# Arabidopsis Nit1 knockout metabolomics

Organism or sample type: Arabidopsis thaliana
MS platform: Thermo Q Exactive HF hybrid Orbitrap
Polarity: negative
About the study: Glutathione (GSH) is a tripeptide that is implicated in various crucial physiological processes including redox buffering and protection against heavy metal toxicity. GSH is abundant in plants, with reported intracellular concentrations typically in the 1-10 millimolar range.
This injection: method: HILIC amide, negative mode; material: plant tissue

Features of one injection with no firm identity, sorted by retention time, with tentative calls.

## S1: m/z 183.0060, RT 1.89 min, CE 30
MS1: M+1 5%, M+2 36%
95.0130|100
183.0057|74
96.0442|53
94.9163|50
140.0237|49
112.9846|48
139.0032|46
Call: Ion formula probably C5H8ClO5-. Another ion of the same compound would help confirm this.

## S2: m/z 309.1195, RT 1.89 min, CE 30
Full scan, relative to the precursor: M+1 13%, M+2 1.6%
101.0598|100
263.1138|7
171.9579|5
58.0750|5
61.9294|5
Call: Ion formula probably C12H21O9-.
Annotated peaks: m/z 101.0598 C5H9O2-

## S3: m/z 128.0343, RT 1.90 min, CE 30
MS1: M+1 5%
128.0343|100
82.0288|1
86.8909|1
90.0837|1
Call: The ion is C5H6NO3-. This scan alone may not settle the call.

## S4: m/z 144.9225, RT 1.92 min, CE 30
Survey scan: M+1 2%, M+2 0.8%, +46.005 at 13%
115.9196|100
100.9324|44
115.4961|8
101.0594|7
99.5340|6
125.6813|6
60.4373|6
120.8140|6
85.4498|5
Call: Reads as inorganic or metal-containing ion.

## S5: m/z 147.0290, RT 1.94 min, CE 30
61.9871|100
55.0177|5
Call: Ion formula probably C5H7O5-. This scan alone may not settle the call. Much of the strong signal is not assigned to this ion. The spectrum may be mixed.

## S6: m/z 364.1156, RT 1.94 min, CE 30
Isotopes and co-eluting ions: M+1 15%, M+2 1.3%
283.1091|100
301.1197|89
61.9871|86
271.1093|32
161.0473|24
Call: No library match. Tentative formulas, best first: C14H23NO8P-, score 0.48.

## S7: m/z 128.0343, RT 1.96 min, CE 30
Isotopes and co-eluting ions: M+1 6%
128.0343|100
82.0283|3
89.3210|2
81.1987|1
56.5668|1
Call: The ion is C5H6NO3-. This scan alone may not settle the call.

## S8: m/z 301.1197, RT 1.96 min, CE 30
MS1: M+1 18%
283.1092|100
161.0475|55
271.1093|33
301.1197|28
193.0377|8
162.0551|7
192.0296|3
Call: Ion formula probably C16H17N2O4-.

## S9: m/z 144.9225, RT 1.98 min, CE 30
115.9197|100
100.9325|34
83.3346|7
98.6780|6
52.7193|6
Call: Reads as inorganic or metal-containing ion.

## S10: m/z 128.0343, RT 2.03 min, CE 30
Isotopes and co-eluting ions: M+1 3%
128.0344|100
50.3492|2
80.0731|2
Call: Ion formula probably C5H6NO3-. This scan alone may not settle the call.

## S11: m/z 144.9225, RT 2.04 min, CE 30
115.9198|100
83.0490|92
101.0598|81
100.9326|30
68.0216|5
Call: Reads as inorganic or metal-containing ion. This scan alone may not settle the call.

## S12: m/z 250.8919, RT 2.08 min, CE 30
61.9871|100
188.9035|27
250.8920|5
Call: Reads as inorganic or metal-containing ion.

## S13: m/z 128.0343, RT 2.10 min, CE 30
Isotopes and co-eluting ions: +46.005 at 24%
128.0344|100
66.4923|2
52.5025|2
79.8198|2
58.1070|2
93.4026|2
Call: Ion formula probably C5H6NO3-. This scan alone may not settle the call.

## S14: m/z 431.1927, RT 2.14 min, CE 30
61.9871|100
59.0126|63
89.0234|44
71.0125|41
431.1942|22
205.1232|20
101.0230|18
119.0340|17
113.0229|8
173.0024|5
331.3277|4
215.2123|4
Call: The ion is C20H31O10-.
Annotated peaks: m/z 59.0126 C2H3O2-; m/z 71.0125 C3H3O2-; m/z 89.0234 C3H5O3-; m/z 101.0230 C4H5O3-; m/z 113.0229 C5H5O3-; m/z 119.0340 C4H7O4-; m/z 205.1232 C13H17O2-

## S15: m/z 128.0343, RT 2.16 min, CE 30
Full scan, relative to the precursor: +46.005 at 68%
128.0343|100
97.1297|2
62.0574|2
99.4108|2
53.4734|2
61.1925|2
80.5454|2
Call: Ion formula probably C5H6NO3-. This scan alone may not settle the call.

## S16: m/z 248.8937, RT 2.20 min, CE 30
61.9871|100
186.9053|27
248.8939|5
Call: Reads as inorganic or metal-containing ion.
